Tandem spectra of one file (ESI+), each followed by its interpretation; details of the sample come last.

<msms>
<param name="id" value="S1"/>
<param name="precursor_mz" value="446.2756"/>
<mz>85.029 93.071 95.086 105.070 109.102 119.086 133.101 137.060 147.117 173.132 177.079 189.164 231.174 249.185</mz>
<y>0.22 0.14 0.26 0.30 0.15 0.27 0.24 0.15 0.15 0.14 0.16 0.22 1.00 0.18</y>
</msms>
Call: Ion formula probably C22H40NO8+. Energy setting: 27.5.
Annotated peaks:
- m/z 85.029 C4H5O2+
- m/z 93.071 C7H9+
- m/z 95.086 C7H11+
- m/z 105.070 C8H9+
- m/z 109.102 C8H13+
- m/z 119.086 C9H11+
- m/z 133.101 C10H13+
- m/z 137.060 C8H9O2+
- m/z 147.117 C11H15+
- m/z 173.132 C13H17+
- m/z 177.079 C10H11NO2+•
- m/z 189.164 C14H21+
- m/z 231.174 C16H23O+
- m/z 249.185 C16H25O2+ (loss of C6H15NO6)

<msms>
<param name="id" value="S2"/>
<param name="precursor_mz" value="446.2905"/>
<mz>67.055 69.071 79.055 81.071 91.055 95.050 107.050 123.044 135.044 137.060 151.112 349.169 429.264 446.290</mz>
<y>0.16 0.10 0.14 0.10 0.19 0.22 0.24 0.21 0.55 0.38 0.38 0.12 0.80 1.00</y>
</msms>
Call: Ion formula probably C26H40NO5+. The call may need more than this one scan. Energy setting: 27.5.
Annotated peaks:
- m/z 67.055 C5H7+
- m/z 69.071 C5H9+
- m/z 79.055 C6H7+
- m/z 81.071 C6H9+
- m/z 91.055 C7H7+
- m/z 95.050 C6H7O+
- m/z 107.050 C7H7O+
- m/z 123.044 C7H7O2+
- m/z 135.044 C8H7O2+
- m/z 137.060 C8H9O2+
- m/z 151.112 C10H15O+
- m/z 429.264 C26H37O5+ (loss of NH3)
- m/z 446.290 precursor

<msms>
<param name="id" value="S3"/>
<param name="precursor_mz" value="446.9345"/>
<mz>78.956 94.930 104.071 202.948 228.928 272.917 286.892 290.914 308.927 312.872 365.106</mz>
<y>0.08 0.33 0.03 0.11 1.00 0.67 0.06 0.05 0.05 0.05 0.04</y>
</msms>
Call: Reads as inorganic or metal-containing ion. Energy setting: 27.5.

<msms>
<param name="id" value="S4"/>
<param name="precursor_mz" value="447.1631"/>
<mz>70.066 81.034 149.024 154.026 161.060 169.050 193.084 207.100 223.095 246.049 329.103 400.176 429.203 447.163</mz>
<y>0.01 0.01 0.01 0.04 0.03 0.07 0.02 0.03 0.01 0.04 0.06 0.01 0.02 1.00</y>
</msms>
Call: Small ions: 81.034 C5H5O+. Energy setting: 27.5.

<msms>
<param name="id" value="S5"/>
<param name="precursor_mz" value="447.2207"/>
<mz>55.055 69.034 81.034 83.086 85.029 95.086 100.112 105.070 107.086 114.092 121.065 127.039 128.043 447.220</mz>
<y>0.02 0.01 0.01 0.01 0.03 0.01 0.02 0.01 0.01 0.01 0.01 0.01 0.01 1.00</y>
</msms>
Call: Small ions: 127.039 C6H7O3+, 121.065 C8H9O+, 114.092 C6H12NO+, 107.086 C8H11+, 105.070 C8H9+, 100.112 C6H14N+, 81.034 C5H5O+. Energy setting: 27.5.

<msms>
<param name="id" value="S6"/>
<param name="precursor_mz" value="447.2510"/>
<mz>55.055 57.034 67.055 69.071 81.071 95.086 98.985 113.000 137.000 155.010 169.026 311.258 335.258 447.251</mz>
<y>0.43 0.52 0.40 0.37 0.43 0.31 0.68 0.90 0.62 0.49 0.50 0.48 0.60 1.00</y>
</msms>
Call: Ion formula probably C22H40O7P+. Energy setting: 27.5.
Possible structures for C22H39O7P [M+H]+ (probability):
- CCC=CCC=CCC=CCCCCCCCC(=O)OCC(O)COP(=O)(O)OC (in silico), p=0.17
- something else, p=0.83
Annotated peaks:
- m/z 55.055 C4H7+
- m/z 57.034 C3H5O+
- m/z 67.055 C5H7+
- m/z 69.071 C5H9+
- m/z 81.071 C6H9+
- m/z 95.086 C7H11+
- m/z 98.985 H4O4P+
- m/z 113.000 CH6O4P+
- m/z 137.000 C3H6O4P+
- m/z 155.010 C3H8O5P+
- m/z 169.026 C4H10O5P+
- m/z 311.258 C19H35O3+ (loss of C3H5O4P)
- m/z 335.258 C21H35O3+ (loss of CH5O4P)
- m/z 447.251 precursor

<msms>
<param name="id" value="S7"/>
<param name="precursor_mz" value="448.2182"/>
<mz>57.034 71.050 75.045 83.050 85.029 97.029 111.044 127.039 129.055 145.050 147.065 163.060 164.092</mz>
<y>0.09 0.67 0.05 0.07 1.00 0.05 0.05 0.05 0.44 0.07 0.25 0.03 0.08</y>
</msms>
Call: [M+NH4]+ of C20H30O10; a weak lead is CC1OC(OC2C(O)C(CO)OC(OCCc3ccccc3)C2O)C(O)C(O)C1O or something close to it. Likely class: Organooxygen compounds. Energy setting: 27.5.
Possible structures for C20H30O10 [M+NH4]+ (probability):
- 2-Phenylethyl D-rutinoside, CC1OC(OCC2OC(OCCc3ccccc3)C(O)C(O)C2O)C(O)C(O)C1O, p=0.30
- CC1OC(OC2C(O)C(CO)OC(OCCc3ccccc3)C2O)C(O)C(O)C1O, p=0.05
- CC1OC(OC2C(OCCc3ccccc3)OC(CO)C(O)C2O)C(O)C(O)C1O, p=0.04
- something else, p=0.61
Annotated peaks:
- m/z 57.034 C3H5O+
- m/z 71.050 C4H7O+
- m/z 75.045 C3H7O2+
- m/z 83.050 C5H7O+
- m/z 85.029 C4H5O2+
- m/z 97.029 C5H5O2+
- m/z 111.044 C6H7O2+
- m/z 127.039 C6H7O3+
- m/z 129.055 C6H9O3+
- m/z 145.050 C6H9O4+
- m/z 147.065 C6H11O4+
- m/z 164.092 C6H14NO4+

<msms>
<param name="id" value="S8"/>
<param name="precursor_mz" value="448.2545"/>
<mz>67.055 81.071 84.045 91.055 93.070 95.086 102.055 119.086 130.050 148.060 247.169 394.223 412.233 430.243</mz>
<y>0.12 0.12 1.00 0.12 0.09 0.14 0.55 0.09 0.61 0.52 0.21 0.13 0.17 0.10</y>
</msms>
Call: Ion formula probably C21H38NO9+. Energy setting: 27.5.
Annotated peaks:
- m/z 67.055 C5H7+
- m/z 81.071 C6H9+
- m/z 84.045 C4H6NO+
- m/z 91.055 C7H7+
- m/z 93.070 C7H9+
- m/z 95.086 C7H11+
- m/z 102.055 C4H8NO2+
- m/z 119.086 C9H11+
- m/z 130.050 C5H8NO3+
- m/z 148.060 C5H10NO4+
- m/z 394.223 C21H32NO6+ (loss of 3 H2O)
- m/z 412.233 C21H34NO7+ (loss of 2 H2O)
- m/z 430.243 C21H36NO8+ (loss of H2O)

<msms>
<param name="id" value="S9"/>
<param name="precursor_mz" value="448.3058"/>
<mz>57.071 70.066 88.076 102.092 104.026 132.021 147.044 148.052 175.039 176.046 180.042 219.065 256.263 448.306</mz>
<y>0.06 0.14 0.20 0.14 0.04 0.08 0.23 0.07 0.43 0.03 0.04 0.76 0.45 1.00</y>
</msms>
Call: Ion formula probably C26H42NO5+. Energy setting: 27.5.
Annotated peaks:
- m/z 57.071 C4H9+
- m/z 70.066 C4H8N+
- m/z 88.076 C4H10NO+
- m/z 102.092 C5H12NO+
- m/z 147.044 C9H7O2+
- m/z 175.039 C10H7O3+
- m/z 219.065 C12H11O4+
- m/z 256.263 C16H34NO+ (loss of C10H8O4)
- m/z 448.306 precursor

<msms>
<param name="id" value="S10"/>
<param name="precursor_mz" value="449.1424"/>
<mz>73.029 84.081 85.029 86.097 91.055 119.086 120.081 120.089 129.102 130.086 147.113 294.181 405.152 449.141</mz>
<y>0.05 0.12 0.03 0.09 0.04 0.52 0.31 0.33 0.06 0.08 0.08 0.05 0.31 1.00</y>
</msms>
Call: Small ions: 147.113 C6H15N2O2+, 130.086 C6H12NO2+, 129.102 C6H13N2O+, 120.081 C8H10N+, 119.086 C9H11+, 86.097 C5H12N+, 85.029 C4H5O2+. Possible markers: 120.081 (phenylalanine immonium), 86.097 (leucine or isoleucine immonium). Energy setting: 27.5.

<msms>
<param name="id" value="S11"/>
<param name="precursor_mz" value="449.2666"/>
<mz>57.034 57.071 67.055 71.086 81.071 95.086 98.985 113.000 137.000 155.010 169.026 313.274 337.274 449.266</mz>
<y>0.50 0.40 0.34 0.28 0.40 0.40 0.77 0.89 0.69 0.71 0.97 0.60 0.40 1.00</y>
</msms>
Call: Likely the lipid LPG 16:0 (C22H45O9P, [M+H-2H2O]+). Energy setting: 27.5.
Annotated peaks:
- m/z 57.034 C3H5O+
- m/z 57.071 C4H9+
- m/z 67.055 C5H7+
- m/z 71.086 C5H11+
- m/z 81.071 C6H9+
- m/z 95.086 C7H11+
- m/z 98.985 H4O4P+
- m/z 113.000 CH6O4P+
- m/z 137.000 C3H6O4P+
- m/z 155.010 C3H8O5P+
- m/z 169.026 C4H10O5P+
- m/z 313.274 C19H37O3+ (loss of C3H5O4P)
- m/z 337.274 C21H37O3+ (loss of CH5O4P)
- m/z 449.266 precursor

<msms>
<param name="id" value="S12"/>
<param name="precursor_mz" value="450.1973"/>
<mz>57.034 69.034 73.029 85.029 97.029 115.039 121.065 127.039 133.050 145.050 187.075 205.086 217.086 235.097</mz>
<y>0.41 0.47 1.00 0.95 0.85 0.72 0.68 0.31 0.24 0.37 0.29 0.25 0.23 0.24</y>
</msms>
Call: [M+NH4]+ of C19H28O11; a weak lead is OCC1OC(OCCc2ccc(O)cc2)C(OC2OCC(O)C(O)C2O)C(O)C1O or something close to it. Likely class: Organooxygen compounds. Energy setting: 27.5.
Possible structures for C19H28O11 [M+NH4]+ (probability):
- OCC1OC(OCCc2ccc(O)cc2)C(OC2OCC(O)C(O)C2O)C(O)C1O, p=0.29
- OCCc1ccc(OC2OC(COC3OCC(O)C(O)C3O)C(O)C(O)C2O)cc1, p=0.09
- Oc1ccc(CCOC2OC(COC3OCC(O)C(O)C3O)C(O)C(O)C2O)cc1, p=0.08
- Darendoside A, OCC1OC(OCCc2ccc(O)cc2)C(OC2OCC(O)(CO)C2O)C(O)C1O, p=0.03
- something else, p=0.51
Annotated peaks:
- m/z 57.034 C3H5O+
- m/z 69.034 C4H5O+
- m/z 73.029 C3H5O2+
- m/z 85.029 C4H5O2+
- m/z 97.029 C5H5O2+
- m/z 115.039 C5H7O3+
- m/z 121.065 C8H9O+
- m/z 127.039 C6H7O3+
- m/z 133.050 C5H9O4+
- m/z 145.050 C6H9O4+
- m/z 187.075 C12H11O2+
- m/z 205.086 C12H13O3+
- m/z 217.086 C13H13O3+
- m/z 235.097 C13H15O4+

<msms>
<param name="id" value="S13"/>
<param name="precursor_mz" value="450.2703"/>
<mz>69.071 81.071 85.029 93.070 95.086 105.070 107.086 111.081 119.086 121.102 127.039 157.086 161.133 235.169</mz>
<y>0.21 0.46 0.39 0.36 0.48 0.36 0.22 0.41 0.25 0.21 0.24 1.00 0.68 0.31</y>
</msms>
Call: Likely formula C21H36O9 ([M+NH4]+, ion C21H40NO9+). Energy setting: 27.5.
Annotated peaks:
- m/z 69.071 C5H9+
- m/z 81.071 C6H9+
- m/z 85.029 C4H5O2+
- m/z 93.070 C7H9+
- m/z 95.086 C7H11+
- m/z 105.070 C8H9+
- m/z 107.086 C8H11+
- m/z 111.081 C7H11O+
- m/z 119.086 C9H11+
- m/z 121.102 C9H13+
- m/z 127.039 C6H7O3+
- m/z 157.086 C8H13O3+
- m/z 161.133 C12H17+
- m/z 235.169 C15H23O2+

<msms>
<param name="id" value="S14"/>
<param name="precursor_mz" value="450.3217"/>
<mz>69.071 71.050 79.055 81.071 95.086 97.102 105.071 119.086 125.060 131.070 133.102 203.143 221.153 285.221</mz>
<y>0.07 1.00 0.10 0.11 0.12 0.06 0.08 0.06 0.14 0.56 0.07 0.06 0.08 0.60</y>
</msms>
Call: Likely formula C26H40O5 ([M+NH4]+, ion C26H44NO5+). Energy setting: 27.5.
Annotated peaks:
- m/z 69.071 C5H9+
- m/z 71.050 C4H7O+
- m/z 79.055 C6H7+
- m/z 81.071 C6H9+
- m/z 95.086 C7H11+
- m/z 97.102 C7H13+
- m/z 105.071 C8H9+
- m/z 119.086 C9H11+
- m/z 125.060 C7H9O2+
- m/z 131.070 C6H11O3+
- m/z 133.102 C10H13+
- m/z 203.143 C14H19O+
- m/z 221.153 C14H21O2+
- m/z 285.221 C20H29O+ (loss of C6H15NO4)

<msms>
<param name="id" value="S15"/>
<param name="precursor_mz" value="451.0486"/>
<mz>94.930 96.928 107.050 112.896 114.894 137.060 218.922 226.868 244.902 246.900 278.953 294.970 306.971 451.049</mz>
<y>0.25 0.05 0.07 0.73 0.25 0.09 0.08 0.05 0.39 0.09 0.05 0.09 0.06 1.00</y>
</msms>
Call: Reads as inorganic or metal-containing ion. Energy setting: 27.5.

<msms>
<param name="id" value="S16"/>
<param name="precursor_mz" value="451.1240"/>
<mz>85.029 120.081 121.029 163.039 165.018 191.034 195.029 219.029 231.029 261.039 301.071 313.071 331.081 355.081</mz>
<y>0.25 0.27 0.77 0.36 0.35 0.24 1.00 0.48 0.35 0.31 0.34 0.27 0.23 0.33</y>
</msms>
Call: Small ions: 120.081 C8H10N+, 85.029 C4H5O2+. Possible markers: 120.081 (phenylalanine immonium). Energy setting: 27.5.

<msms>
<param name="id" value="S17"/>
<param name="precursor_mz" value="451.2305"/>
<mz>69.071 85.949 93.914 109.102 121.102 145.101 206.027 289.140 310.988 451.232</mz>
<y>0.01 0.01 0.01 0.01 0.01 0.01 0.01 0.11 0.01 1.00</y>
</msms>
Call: Ion formula probably C22H36NaO8+. Energy setting: 27.5.

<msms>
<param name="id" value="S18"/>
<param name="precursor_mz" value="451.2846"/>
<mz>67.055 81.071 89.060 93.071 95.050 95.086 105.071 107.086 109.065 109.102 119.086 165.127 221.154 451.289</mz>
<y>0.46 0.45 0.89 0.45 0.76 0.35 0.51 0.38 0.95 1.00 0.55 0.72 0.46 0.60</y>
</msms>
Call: Small ions: 165.127 C11H17O+, 119.086 C9H11+, 109.102 C8H13+, 109.065 C7H9O+, 107.086 C8H11+, 95.050 C6H7O+. Energy setting: 27.5.

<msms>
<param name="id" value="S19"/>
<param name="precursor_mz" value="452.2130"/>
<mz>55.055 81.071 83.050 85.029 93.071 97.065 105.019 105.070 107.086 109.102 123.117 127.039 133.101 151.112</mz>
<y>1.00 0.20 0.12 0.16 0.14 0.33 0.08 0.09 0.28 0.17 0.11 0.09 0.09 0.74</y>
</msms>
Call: Ion formula probably C19H34NO11+. Energy setting: 27.5.
Annotated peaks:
- m/z 55.055 C4H7+
- m/z 81.071 C6H9+
- m/z 83.050 C5H7O+
- m/z 85.029 C4H5O2+
- m/z 93.071 C7H9+
- m/z 97.065 C6H9O+
- m/z 105.019 C3H5O4+
- m/z 105.070 C8H9+
- m/z 107.086 C8H11+
- m/z 109.102 C8H13+
- m/z 123.117 C9H15+
- m/z 127.039 C6H7O3+
- m/z 133.101 C10H13+
- m/z 151.112 C10H15O+

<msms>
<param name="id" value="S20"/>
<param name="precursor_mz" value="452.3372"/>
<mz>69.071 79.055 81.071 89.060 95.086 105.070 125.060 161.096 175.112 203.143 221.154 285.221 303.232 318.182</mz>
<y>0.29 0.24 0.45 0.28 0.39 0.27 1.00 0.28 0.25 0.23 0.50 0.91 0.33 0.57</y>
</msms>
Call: Ion formula probably C26H46NO5+. Energy setting: 27.5.
Annotated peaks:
- m/z 69.071 C5H9+
- m/z 79.055 C6H7+
- m/z 81.071 C6H9+
- m/z 95.086 C7H11+
- m/z 105.070 C8H9+
- m/z 125.060 C7H9O2+
- m/z 161.096 C11H13O+
- m/z 175.112 C12H15O+
- m/z 203.143 C14H19O+
- m/z 221.154 C14H21O2+
- m/z 303.232 C20H31O2+ (loss of C6H15NO3)

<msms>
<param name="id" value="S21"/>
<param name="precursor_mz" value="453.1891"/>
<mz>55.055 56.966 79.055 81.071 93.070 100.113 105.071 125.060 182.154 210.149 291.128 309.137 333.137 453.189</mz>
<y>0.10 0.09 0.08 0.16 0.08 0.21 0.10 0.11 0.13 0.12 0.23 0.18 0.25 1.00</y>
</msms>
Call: Small ions: 125.060 C7H9O2+, 100.113 C6H14N+, 93.070 C7H9+. Energy setting: 27.5.

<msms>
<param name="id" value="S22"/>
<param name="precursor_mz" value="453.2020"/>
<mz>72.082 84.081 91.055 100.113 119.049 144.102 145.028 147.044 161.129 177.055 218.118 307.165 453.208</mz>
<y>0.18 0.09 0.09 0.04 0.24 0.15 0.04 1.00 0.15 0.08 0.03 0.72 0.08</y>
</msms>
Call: Ion formula probably C25H29N2O6+. Energy setting: 27.5.
Annotated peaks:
- m/z 72.082 C4H10N+
- m/z 84.081 C5H10N+
- m/z 91.055 C7H7+
- m/z 119.049 C8H7O+
- m/z 144.102 C7H14NO2+
- m/z 147.044 C9H7O2+
- m/z 161.129 C7H17N2O2+
- m/z 177.055 C10H9O3+
- m/z 307.165 C16H23N2O4+ (loss of C9H6O2)
- m/z 453.208 precursor

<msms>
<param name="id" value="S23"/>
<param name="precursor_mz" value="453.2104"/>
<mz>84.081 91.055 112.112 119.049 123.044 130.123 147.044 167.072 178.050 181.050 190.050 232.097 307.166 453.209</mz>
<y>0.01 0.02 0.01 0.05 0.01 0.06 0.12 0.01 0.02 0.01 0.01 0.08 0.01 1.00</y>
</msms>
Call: Small ions: 130.123 C7H16NO+, 123.044 C7H7O2+, 112.112 C7H14N+, 84.081 C5H10N+. Energy setting: 27.5.

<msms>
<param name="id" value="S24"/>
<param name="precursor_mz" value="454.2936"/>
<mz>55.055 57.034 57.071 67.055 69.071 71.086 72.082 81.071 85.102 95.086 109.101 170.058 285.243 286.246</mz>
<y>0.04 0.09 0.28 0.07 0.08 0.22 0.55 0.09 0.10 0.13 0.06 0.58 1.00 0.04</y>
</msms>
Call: Ion formula probably C21H45NO7P+. Energy setting: 27.5.
Possible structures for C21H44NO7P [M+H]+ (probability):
- CCCCCCCOCC(COP(=O)(O)OCCN(C)C)OC(=O)CCCCCC, p=0.30
- CCCCCCCOC(COC(=O)CCCCCC)COP(=O)(O)OCCN(C)C, p=0.12
- CCCCCCCCCCCCCC(=O)OCC(O)COP(=O)(O)OCCN(C)C, p=0.04
- something else, p=0.54
Annotated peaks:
- m/z 55.055 C4H7+
- m/z 57.034 C3H5O+
- m/z 57.071 C4H9+
- m/z 67.055 C5H7+
- m/z 69.071 C5H9+
- m/z 71.086 C5H11+
- m/z 72.082 C4H10N+
- m/z 81.071 C6H9+
- m/z 85.102 C6H13+
- m/z 95.086 C7H11+
- m/z 109.101 C8H13+
- m/z 170.058 C4H13NO4P+
- m/z 285.243 C17H33O3+ (loss of C4H12NO4P)

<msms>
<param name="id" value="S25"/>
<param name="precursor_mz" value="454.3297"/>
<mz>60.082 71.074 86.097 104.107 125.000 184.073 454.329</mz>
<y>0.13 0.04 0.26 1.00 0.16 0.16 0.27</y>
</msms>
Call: Likely the lipid LPC O-14:0 (C22H48NO6P, [M+H]+). Energy setting: 27.5.
Annotated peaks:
- m/z 60.082 C3H10N+
- m/z 86.097 C5H12N+
- m/z 104.107 C5H14NO+
- m/z 125.000 C2H6O4P+
- m/z 184.073 C5H15NO4P+
- m/z 454.329 precursor

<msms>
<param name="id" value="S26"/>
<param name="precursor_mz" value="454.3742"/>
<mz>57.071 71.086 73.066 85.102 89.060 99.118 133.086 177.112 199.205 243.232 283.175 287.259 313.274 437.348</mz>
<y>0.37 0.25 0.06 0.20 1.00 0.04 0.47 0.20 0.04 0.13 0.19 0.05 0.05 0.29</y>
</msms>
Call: [M+NH4]+ of C23H48O7; a weak lead is CCCCCCCCCCCOCCOCCOCCOCCOCCOCCO or something close to it. Likely class: Organooxygen compounds. Energy setting: 27.5.
Possible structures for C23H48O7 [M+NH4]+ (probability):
- CCCCCCCCCCCOCCOCCOCCOCCOCCOCCO, p=0.67
- something else, p=0.33
Annotated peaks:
- m/z 57.071 C4H9+
- m/z 71.086 C5H11+
- m/z 73.066 C4H9O+
- m/z 85.102 C6H13+
- m/z 89.060 C4H9O2+
- m/z 99.118 C7H15+
- m/z 133.086 C6H13O3+
- m/z 177.112 C8H17O4+
- m/z 199.205 C13H27O+
- m/z 243.232 C15H31O2+
- m/z 283.175 C12H27O7+ (loss of C11H25N)
- m/z 437.348 C23H49O7+ (loss of NH3)

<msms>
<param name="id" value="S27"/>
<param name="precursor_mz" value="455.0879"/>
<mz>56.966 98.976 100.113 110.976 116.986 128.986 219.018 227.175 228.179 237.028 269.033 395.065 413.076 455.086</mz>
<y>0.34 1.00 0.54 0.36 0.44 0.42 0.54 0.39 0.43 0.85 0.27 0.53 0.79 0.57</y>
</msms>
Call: Likely calcium adduct ion: CaC18H23O11+. Energy setting: 27.5.

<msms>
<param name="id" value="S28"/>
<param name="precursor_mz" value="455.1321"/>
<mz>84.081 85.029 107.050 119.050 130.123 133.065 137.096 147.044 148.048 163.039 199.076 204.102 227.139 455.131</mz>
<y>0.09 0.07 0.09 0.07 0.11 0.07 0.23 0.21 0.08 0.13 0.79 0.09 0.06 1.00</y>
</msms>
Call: Small ions: 137.096 C9H13O+, 130.123 C7H16NO+, 107.050 C7H7O+. Energy setting: 27.5.

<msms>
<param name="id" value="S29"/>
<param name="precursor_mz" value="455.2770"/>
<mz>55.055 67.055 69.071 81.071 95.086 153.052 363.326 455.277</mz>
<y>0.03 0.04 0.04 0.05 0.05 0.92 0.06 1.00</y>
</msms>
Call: Ion formula probably C26H40NaO5+. Energy setting: 27.5.
Annotated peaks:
- m/z 67.055 C5H7+
- m/z 69.071 C5H9+
- m/z 81.071 C6H9+
- m/z 95.086 C7H11+
- m/z 153.052 C6H10NaO3+
- m/z 455.277 precursor

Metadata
Organism listed for the study: Sagittaria trifolia
MS platform: Q Exactive
Data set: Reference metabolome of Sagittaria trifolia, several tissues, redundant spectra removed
